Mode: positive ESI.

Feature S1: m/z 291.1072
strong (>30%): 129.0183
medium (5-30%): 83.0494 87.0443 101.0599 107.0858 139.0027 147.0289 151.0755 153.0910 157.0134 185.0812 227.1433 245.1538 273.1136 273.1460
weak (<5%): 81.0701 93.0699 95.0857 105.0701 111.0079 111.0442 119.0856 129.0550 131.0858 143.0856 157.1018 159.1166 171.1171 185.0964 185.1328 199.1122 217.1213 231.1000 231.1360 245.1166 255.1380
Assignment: Ion formula probably C12H19O8+. Likely class: Carboxylic acids and derivatives. Retention 346 s.
Peak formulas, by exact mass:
185.0812: C9H13O4+
157.0134: C6H5O5+
153.0910: C9H13O2+
151.0755: C9H11O2+
147.0289: C5H7O5+
129.0550: C6H9O3+
129.0183: C5H5O4+
119.0856: C9H11+
111.0079: C5H3O3+
107.0858: C8H11+
101.0599: C5H9O2+
93.0699: C7H9+
87.0443: C4H7O2+
83.0494: C5H7O+

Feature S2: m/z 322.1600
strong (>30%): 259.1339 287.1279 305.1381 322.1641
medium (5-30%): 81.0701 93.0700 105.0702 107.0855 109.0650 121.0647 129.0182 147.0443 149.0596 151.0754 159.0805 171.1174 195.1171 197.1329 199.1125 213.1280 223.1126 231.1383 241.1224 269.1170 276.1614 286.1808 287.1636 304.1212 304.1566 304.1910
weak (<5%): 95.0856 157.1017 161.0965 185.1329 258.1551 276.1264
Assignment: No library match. Formula: undetermined. Low-mass fragments fit 171.1174 C13H15+, 121.0647 C8H9O+, 109.0650 C7H9O+, 107.0855 C8H11+, 105.0702 C8H9+, 93.0700 C7H9+, 81.0701 C6H9+. Retention 347 s.

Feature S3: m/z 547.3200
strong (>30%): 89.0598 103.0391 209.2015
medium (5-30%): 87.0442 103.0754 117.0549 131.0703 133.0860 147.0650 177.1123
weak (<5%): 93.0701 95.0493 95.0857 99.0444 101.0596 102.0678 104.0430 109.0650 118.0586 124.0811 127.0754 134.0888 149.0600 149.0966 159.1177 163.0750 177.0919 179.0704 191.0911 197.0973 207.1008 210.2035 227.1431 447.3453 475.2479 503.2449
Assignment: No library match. Formula: undetermined. Low-mass fragments fit 133.0860 C6H13O3+, 131.0703 C6H11O3+, 117.0549 C5H9O3+, 103.0754 C5H11O2+, 103.0391 C4H7O3+, 89.0598 C4H9O2+, 87.0442 C4H7O2+. Retention 349 s.

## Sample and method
Source given for the study: environmental samples
Instrument: Q Exactive
Study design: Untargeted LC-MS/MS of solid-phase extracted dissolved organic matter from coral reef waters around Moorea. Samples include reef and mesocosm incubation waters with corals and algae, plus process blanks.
Setting: coral reef, Moorea
Material: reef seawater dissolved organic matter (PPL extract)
Extract: solid-phase extraction (PPL)
Data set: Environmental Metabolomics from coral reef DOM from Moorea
